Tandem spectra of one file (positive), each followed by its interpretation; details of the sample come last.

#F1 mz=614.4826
1. 85.096 | 5
2. 87.034 | 3
3. 89.056 | 12
4. 99.115 | 4 (C7H15+)
5. 112.116 | 3
6. 113.129 | 2
7. 127.142 | 4
8. 133.083 | 35
9. 134.085 | 5
10. 177.111 | 11 (C8H17O4+)
11. 183.208 | 4 (C13H27+)
12. 215.863 | 3
13. 221.138 | 9 (C10H21O5+)
14. 252.908 | 2
15. 271.261 | 5 (C17H35O2+)
16. 272.254 | 2
17. 305.183 | 2
18. 309.190 | 5 (C14H29O7+)
19. 315.294 | 4
20. 337.103 | 3
21. 353.217 | 2
22. 371.224 | 2 (C16H35O9+)
23. 415.252 | 13 (C18H39O10+)
24. 597.249 | 3
25. 597.453 | 24 (C31H65O10+ loss of NH3)
26. 598.458 | 13
27. 599.477 | 4
28. 614.484 | 100 (precursor)
Call: The ion is C31H68NO10+. Confidence 0.98. Eluted at 298 s.

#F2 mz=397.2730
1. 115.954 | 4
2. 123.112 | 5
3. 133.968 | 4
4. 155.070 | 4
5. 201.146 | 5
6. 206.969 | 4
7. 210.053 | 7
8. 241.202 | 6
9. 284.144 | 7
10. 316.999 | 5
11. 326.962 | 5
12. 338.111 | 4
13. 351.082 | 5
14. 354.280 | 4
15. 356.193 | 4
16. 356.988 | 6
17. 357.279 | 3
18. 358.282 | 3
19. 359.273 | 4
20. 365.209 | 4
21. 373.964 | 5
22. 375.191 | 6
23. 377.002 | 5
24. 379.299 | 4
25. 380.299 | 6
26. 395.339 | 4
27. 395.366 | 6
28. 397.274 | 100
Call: The ion is C24H38NaO3+. Another ion of the same compound would help confirm this. Eluted at 284 s.

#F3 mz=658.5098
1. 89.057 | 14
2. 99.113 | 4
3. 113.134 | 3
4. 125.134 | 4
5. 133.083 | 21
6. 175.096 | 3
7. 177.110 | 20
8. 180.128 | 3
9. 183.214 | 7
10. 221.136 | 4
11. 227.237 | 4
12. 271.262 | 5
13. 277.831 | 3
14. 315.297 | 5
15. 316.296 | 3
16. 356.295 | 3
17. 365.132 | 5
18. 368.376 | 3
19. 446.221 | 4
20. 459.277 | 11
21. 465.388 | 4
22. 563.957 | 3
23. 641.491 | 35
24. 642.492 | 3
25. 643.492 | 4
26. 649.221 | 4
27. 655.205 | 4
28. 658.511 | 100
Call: Ion formula probably C33H72NO11+. Eluted at 296 s.

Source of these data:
Organism or sample type: Homo sapiens
Mass spectrometer: maXis
Project: DrugMetabolism
